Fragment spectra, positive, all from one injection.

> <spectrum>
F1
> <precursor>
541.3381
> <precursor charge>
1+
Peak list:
58.065 / 44 <C3H8N+>
70.065 / 35 <C4H8N+>
72.081 / 26
84.081 / 159 <C5H10N+>
98.096 / 54 <C6H12N+>
100.076 / 27
107.049 / 116 <C7H7O+>
112.112 / 301 <C7H14N+>
113.071 / 38 <C5H9N2O+>
129.138 / 126 <C7H17N2+>
148.052 / 58
151.075 / 76 <C9H11O2+>
155.118 / 57 <C8H15N2O+>
163.075 / 158 <C10H11O2+>
191.070 / 858 <C11H11O3+>
206.118 / 32
247.143 / 33
248.128 / 95 <C14H18NO3+>
303.170 / 33
362.243 / 46 <C20H32N3O3+>
377.254 / 65 <C20H33N4O3+>
541.337 / 999 <C30H45N4O5+ (precursor)>
C30H45N4O5+; most likely C30H44N4O5 as [M+H]+. No structure assigned. It comes off at 3.7 min.

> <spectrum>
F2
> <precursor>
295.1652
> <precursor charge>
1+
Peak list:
70.065 / 26
84.044 / 94 <C4H6NO+>
84.081 / 100 <C5H10N+>
86.096 / 96 <C5H12N+>
91.049 / 20
102.055 / 22
103.054 / 18
107.049 / 36
119.049 / 154 <C8H7O+>
120.081 / 248 <C8H10N+>
121.065 / 33
130.086 / 22
131.049 / 16
132.102 / 17
134.081 / 43 <C5H12NO3+>
136.062 / 137
136.076 / 999 <C8H10NO+>
162.041 / 77
166.086 / 110 <C9H12NO2+>
166.123 / 39
206.117 / 22
295.165 / 132 <C15H23N2O4+ (precursor)>
Likely H-Tyr-Ile-OH, CCC(C)C(NC(=O)C(N)Cc1ccc(O)cc1)C(=O)O or a close isomer (C15H22N2O4, [M+H]+). Likely class: Carboxylic acids and derivatives. It comes off at 3.6 min.
Possible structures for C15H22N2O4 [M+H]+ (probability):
  11% H-Tyr-Leu-OH, CC(C)CC(NC(=O)C(N)Cc1ccc(O)cc1)C(=O)O
  7% H-Tyr-Ile-OH, CCC(C)C(NC(=O)C(N)Cc1ccc(O)cc1)C(=O)O
  82% not listed

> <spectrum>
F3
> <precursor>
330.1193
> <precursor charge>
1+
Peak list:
70.065 / 130 <C4H8N+>
74.060 / 14
83.060 / 37
86.096 / 20
96.044 / 13
97.076 / 17
104.049 / 25
105.057 / 286 <C7H7N+•>
111.055 / 15
112.063 / 26
116.070 / 19
120.044 / 40
132.044 / 999 <C8H6NO+>
133.052 / 34
134.060 / 16
137.047 / 100
187.144 / 16
216.113 / 41 <C12H14N3O+>
229.154 / 21
244.108 / 186 <C13H14N3O2+ (C2H2N2O2 lost)>
313.092 / 31
330.119 / 246 <C15H16N5O4+ (precursor)>
C15H16N5O4+; most likely C15H15N5O4 as [M+H]+. No structure assigned. It comes off at 3.6 min.

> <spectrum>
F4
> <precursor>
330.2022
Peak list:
70.065 / 332 <C4H8N+>
72.081 / 35
74.060 / 89 <C3H8NO+>
83.060 / 36
86.096 / 148 <C5H12N+>
101.071 / 53 <C4H9N2O+>
104.049 / 44 <C7H6N+>
105.057 / 283 <C7H7N+•>
112.063 / 31
116.071 / 340 <C5H10NO2+>
120.044 / 37
132.044 / 999 <C8H6NO+>
133.052 / 30
137.047 / 87
142.122 / 32
187.144 / 232 <C9H19N2O2+>
215.139 / 72 <C10H19N2O3+>
216.113 / 35
229.154 / 24
244.107 / 148
313.092 / 24
330.201 / 37 <C15H28N3O5+ (precursor)>
C15H28N3O5+; most likely C15H27N3O5 as [M+H]+. No structure assigned. Likely class: Carboxylic acids and derivatives. It comes off at 3.6 min.
Possible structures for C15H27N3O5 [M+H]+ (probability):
  9% Thr-Leu-Pro, CC(C)CC(NC(=O)C(N)C(C)O)C(=O)N1CCCC1C(=O)O
  9% Thr-Ile-Pro, CCC(C)C(NC(=O)C(N)C(C)O)C(=O)N1CCCC1C(=O)O
  82% not listed

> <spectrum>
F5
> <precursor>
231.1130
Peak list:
55.054 / 109 <C4H7+>
56.050 / 40 <C3H6N+>
70.065 / 32
72.081 / 999 <C4H10N+>
74.024 / 57 <C2H4NO2+>
86.096 / 311
100.076 / 25
118.065 / 55 <C8H8N+>
118.086 / 28
130.065 / 204 <C9H8N+ indolylmethyl (quinolinium)>
132.102 / 47
143.073 / 102 <C10H9N+•>
144.081 / 89 <C10H10N+ (C3H5NO2 lost)>
146.060 / 142 <C9H8NO+ (C4H7NO lost)>
154.065 / 88 <C11H8N+ (C2H7NO2 lost)>
157.088 / 44
158.096 / 761 <C11H12N+ (C2H3NO2 lost)>
168.081 / 180 <C12H10N+ (CH5NO2 lost)>
188.071 / 198 <C11H10NO2+ (C2H5N lost)>
214.086 / 175 <C13H12NO2+ (NH3 lost)>
214.143 / 48
231.113 / 162 <C13H15N2O2+ (precursor)>
[M+H]+ of C13H14N2O2, probably Tetrahydroharman-3-carboxylic acid, CC1NC(C(=O)O)Cc2c1[nH]c1ccccc21. Likely class: Harmala alkaloids. It comes off at 3.7 min.
Possible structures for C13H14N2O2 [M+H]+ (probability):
  80% Tetrahydroharman-3-carboxylic acid, CC1NC(C(=O)O)Cc2c1[nH]c1ccccc21
  3% CC1c2c([nH]c3ccccc23)CNC1C(=O)O
  17% not listed

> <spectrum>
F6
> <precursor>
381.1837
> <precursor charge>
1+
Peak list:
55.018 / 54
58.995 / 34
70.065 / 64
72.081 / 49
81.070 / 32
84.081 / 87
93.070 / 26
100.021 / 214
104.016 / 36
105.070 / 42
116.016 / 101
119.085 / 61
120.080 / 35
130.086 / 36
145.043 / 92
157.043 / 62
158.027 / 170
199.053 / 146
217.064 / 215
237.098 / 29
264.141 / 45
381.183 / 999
Ion formula probably C18H26N3O6+. The selected precursor is its M+1 isotope peak. It comes off at 3.7 min.

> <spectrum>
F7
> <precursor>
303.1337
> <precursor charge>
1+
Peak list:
61.029 / 51 <C2H5O2+>
70.065 / 46 <C4H8N+>
72.081 / 76 <C4H10N+>
84.044 / 30
84.081 / 78 <C5H10N+>
86.096 / 299 <C5H12N+>
87.100 / 47
182.083 / 50
195.092 / 999 <C13H11N2+>
199.180 / 39
207.092 / 143 <C14H11N2+ (C2H8O4 lost)>
225.101 / 38
241.077 / 25
258.186 / 24
285.123 / 481 <C16H17N2O3+ (H2O lost)>
303.134 / 728 <C16H19N2O4+ (precursor)>
Tentatively Aspergillspin B, OCC(O)C(O)CC(O)c1nccc2c1[nH]c1ccccc12 (C16H18N2O4, [M+H]+). Likely class: Harmala alkaloids. It comes off at 3.7 min.
Possible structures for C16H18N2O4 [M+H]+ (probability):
  69% Aspergillspin B, OCC(O)C(O)CC(O)c1nccc2c1[nH]c1ccccc12
  31% not listed

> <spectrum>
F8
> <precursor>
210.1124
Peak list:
55.054 / 27
59.049 / 16
69.070 / 87 <C5H9+>
73.028 / 75 <C3H5O2+>
73.065 / 46 <C4H9O+>
75.100 / 11
96.044 / 764 <C5H6NO+>
110.060 / 22
134.060 / 20
138.018 / 13
146.051 / 11
162.055 / 166 <C9H8NO2+ (C2H8O lost)>
163.058 / 56
164.060 / 286
173.078 / 12
192.101 / 12
193.134 / 12
210.112 / 999 <C11H16NO3+ (precursor)>
Ion formula probably C11H16NO3+. It comes off at 3.6 min.
Possible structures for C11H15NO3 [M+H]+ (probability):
  14% 2-(3-hydroxypyridin-1-ium-1-yl)-4-methylpentanoate, CC(C)CC(C(=O)[O-])[n+]1cccc(O)c1
  86% not listed

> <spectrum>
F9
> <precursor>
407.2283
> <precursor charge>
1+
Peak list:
56.050 / 53 <C3H6N+>
69.070 / 69 <C5H9+>
70.065 / 190 <C4H8N+>
72.081 / 74 <C4H10N+>
83.060 / 110 <C4H7N2+>
84.081 / 228 <C5H10N+>
86.096 / 752 <C5H12N+>
98.096 / 92 <C6H12N+>
120.081 / 56 <C8H10N+>
124.076 / 60 <C7H10NO+>
127.123 / 71 <C7H15N2+>
155.117 / 158 <C8H15N2O+>
161.094 / 74
173.094 / 54
201.123 / 132 <C9H17N2O3+>
257.186 / 420 <C13H25N2O3+>
325.201 / 70
328.202 / 56 <C19H26N3O2+ (CH5NO3 lost)>
343.211 / 69
346.213 / 58 <C19H28N3O3+ (CH3NO2 lost)>
361.223 / 471 <C19H29N4O3+ (CH2O2 lost)>
407.228 / 999 <C20H31N4O5+ (precursor)>
Ion formula probably C20H31N4O5+. The call may need more than this one scan. It comes off at 3.7 min.
Possible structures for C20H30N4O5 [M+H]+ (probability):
  19% Ile-Gln-Phe, CCC(C)C(N)C(=O)NC(CCC(N)=O)C(=O)NC(Cc1ccccc1)C(=O)O
  6% Leu-Gln-Phe, CC(C)CC(N)C(=O)NC(CCC(N)=O)C(=O)NC(Cc1ccccc1)C(=O)O
  75% not listed

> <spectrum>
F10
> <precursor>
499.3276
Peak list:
56.050 / 14
58.065 / 81 <C3H8N+>
70.065 / 160 <C4H8N+>
72.081 / 77 <C4H10N+>
84.081 / 359 <C5H10N+>
86.096 / 44 <C5H12N+>
100.075 / 31 <C5H10NO+>
107.049 / 362 <C7H7O+>
110.071 / 98 <C5H8N3+>
112.112 / 723 <C7H14N+>
120.081 / 18
129.102 / 25
129.138 / 249 <C7H17N2+>
149.060 / 62 <C9H9O2+>
205.133 / 59 <C12H17N2O+>
206.117 / 463 <C12H16NO2+>
220.133 / 25
277.191 / 68 <C16H25N2O2+>
471.899 / 16
482.305 / 18
490.742 / 14
499.328 / 999 <C28H43N4O4+ (precursor)>
[M+H]+ of C28H42N4O4; a weak lead is O=C(CCc1ccccc1O)NCCCNCCCCNCCCNC(=O)CCc1ccccc1O or something close to it. Likely class: Phenols. It comes off at 3.6 min.
Possible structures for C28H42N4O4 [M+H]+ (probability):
  17% O=C(CCc1ccccc1O)NCCCNCCCCNCCCNC(=O)CCc1ccccc1O
  7% NCCCNCCCCN(CCCNC(=O)CCc1ccc(O)cc1)C(=O)CCc1ccc(O)cc1 (in silico)
  4% O=C(CCc1ccc(O)cc1)NCCCNCCCCNCCCNC(=O)CCc1ccc(O)cc1
  72% not listed

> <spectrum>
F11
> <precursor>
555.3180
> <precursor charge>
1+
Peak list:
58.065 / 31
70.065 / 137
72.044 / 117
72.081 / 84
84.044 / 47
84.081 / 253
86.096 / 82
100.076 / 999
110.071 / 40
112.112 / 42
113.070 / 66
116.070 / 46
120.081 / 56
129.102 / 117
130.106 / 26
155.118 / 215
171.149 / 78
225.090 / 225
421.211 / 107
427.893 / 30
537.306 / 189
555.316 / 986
Low-mass fragments fit 171.149 C9H19N2O+, 155.118 C8H15N2O+, 129.102 C6H13N2O+, 120.081 C8H10N+, 113.070 C5H9N2O+, 100.076 C5H10NO+, 86.096 C5H12N+, 84.081 C5H10N+, 72.081 C4H10N+, 72.044 C3H6NO+, 70.065 C4H8N+. Often a marker: 84.081 (lysine or pipecolate immonium); isomers are possible. Formula candidates: C30H43N4O6+, score 0.13. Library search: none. It comes off at 3.7 min.

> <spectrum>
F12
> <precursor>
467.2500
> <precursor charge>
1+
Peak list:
56.050 / 34 <C3H6N+>
70.065 / 148 <C4H8N+>
72.081 / 54 <C4H10N+>
84.081 / 307 <C5H10N+>
86.097 / 123 <C5H12N+>
96.081 / 75 <C6H10N+>
110.071 / 44 <C5H8N3+>
110.096 / 32 <C7H12N+>
113.107 / 42 <C6H13N2+>
129.102 / 30 <C6H13N2O+>
130.086 / 69 <C6H12NO2+>
136.075 / 55 <C8H10NO+>
155.118 / 91 <C8H15N2O+>
191.118 / 149 <C11H15N2O+>
193.133 / 38 <C11H17N2O+>
201.123 / 81 <C9H17N2O3+>
275.175 / 31 <C16H23N2O2+>
296.160 / 30 <C14H22N3O4+>
318.218 / 96 <C18H28N3O2+>
362.207 / 133 <C19H28N3O4+>
425.239 / 65 <C20H33N4O6+ (C2H2O lost)>
467.249 / 999 <C22H35N4O7+ (precursor)>
Ion formula probably C22H35N4O7+. It comes off at 3.6 min.
Possible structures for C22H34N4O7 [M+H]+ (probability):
  11% CC(=O)NC(CCCCN=c1ccn(CCCCC(NC(C)=O)C(=O)O)c(C)c1O)C(=O)O
  89% not listed

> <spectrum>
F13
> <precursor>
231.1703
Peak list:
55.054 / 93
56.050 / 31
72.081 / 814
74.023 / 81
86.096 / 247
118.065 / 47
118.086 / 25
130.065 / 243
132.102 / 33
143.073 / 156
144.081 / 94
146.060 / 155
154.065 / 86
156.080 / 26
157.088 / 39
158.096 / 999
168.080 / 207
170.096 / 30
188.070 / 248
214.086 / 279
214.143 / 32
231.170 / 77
Ion formula C11H23N2O3+; adduct and structure open. Some main peaks are unassigned, so the spectrum may be mixed. It comes off at 3.7 min.

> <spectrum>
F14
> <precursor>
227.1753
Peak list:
55.054 / 142 <C4H7+>
67.054 / 39
69.070 / 36
79.054 / 53 <C6H7+>
83.085 / 92 <C6H11+>
85.065 / 117 <C5H9O+>
86.096 / 135 <C5H12N+>
96.081 / 37
100.112 / 999 <C6H14N+>
111.020 / 38
114.091 / 47 <C6H12NO+>
119.086 / 33
131.085 / 72 <C10H11+ (C2H12N2O2 lost)>
145.101 / 35
149.096 / 76 <C10H13O+ (C2H10N2O lost)>
167.107 / 56 <C10H15O2+ (C2H8N2 lost)>
181.144 / 32
191.106 / 65
209.117 / 70
209.165 / 169 <C12H21N2O+ (H2O lost)>
210.077 / 54
227.175 / 519 <C12H23N2O2+ (precursor)>
Ion formula probably C12H23N2O2+. It comes off at 3.5 min.

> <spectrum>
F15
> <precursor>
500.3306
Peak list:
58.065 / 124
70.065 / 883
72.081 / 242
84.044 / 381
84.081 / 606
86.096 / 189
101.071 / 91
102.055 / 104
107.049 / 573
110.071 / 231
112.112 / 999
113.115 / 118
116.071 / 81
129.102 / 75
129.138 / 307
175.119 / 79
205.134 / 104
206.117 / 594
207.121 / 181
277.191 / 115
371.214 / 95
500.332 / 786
C28H43N4O4+; most likely C28H42N4O4 as [M+H]+. No structure assigned. Likely class: Phenols. The selected precursor is its M+1 isotope peak. It comes off at 3.7 min.

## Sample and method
Organism or sample type: Mus musculus
Instrument: Q Exactive
Material: feces
Extract: 70% methanol
Genotype: heterozygous Baat knockout
Dataset: BAAT knockout mouse metabolome
Keywords: Mouse, bile acid, BAAT
